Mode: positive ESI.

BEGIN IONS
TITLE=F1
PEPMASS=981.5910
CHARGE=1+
981.5933 100 precursor
702.2881 97 C32H50N2O11S2+•
281.1268 93
611.2528 92
963.5840 75 C52H87N2O10S2+
325.1177 72 C18H17N2O4+
385.1456 69
964.5860 67 C52H88N2O10S2+•
353.1152 63
703.2933 62 C32H51N2O11S2+
671.2712 60
584.2601 58 C28H44N2O7S2+•
628.2509 53 C29H44N2O9S2+•
319.1711 48
523.2377 48
583.2614 47 C26H47O10S2+
541.2516 44
612.2636 43
253.1006 42
253.1369 41 C13H21N2OS+
599.2969 41 C30H49NO7S2+•
949.5881 40
END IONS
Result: Best ion formula, uncertain: C52H89N2O11S2+. Another ion of the same compound would help confirm this. (p = 0.50). Observed at 6.9 min.

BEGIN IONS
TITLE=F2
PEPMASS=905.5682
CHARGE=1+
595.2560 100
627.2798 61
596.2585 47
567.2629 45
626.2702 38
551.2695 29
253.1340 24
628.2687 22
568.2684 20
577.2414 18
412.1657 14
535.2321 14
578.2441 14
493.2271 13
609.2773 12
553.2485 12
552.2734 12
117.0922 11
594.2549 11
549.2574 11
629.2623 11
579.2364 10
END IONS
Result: Best ion formula, uncertain: C55H75N4O7+. What was isolated is the M+2 isotope of that ion. (p = 0.55). Observed at 6.9 min.

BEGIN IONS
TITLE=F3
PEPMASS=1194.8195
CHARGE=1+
219.1744 100 C15H23O+
563.2272 53
163.1116 39 C11H15O+
619.2902 22
107.0491 22 C7H7O+
564.2311 21
675.3524 18 C40H51O9+
731.4147 18 C44H59O9+
729.2919 16 C41H45O12+
220.1779 15
676.3568 13
415.1769 11 C23H27O7+
732.4160 10
205.1250 9
149.0616 9
83.0493 9 C5H7O+
620.3042 8
730.3085 7
785.3656 6
203.1459 5
787.4833 4
END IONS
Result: Tentatively Antioxidant 1010, CC(C)(C)c1cc(CCC(=O)OCC(COC(=O)CCc2cc(C(C)(C)C)c(O)c(C(C)(C)C)c2)(COC(=O)CCc2cc(C(C)(C)C)c(O)c(C(C)(C)C)c2)COC(=O)CCc2cc(C(C)(C)C)c(O)c(C(C)(C)C)c2)cc(C(C)(C)C)c1O (C73H108O12, [M+NH4]+). A better scan would help confirm this. (p = 0.63). Observed at 6.9 min.
Ranked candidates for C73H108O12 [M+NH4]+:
- Antioxidant 1010, CC(C)(C)c1cc(CCC(=O)OCC(COC(=O)CCc2cc(C(C)(C)C)c(O)c(C(C)(C)C)c2)(COC(=O)CCc2cc(C(C)(C)C)c(O)c(C(C)(C)C)c2)COC(=O)CCc2cc(C(C)(C)C)c(O)c(C(C)(C)C)c2)cc(C(C)(C)C)c1O (0.63)
- other (0.37)

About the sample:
Species: Zea mays
MS platform: Q-Exactive
Preparation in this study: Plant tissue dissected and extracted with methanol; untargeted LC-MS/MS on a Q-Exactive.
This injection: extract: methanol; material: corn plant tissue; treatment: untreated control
Data set: Corn-Bacillus Interaction V
Keywords: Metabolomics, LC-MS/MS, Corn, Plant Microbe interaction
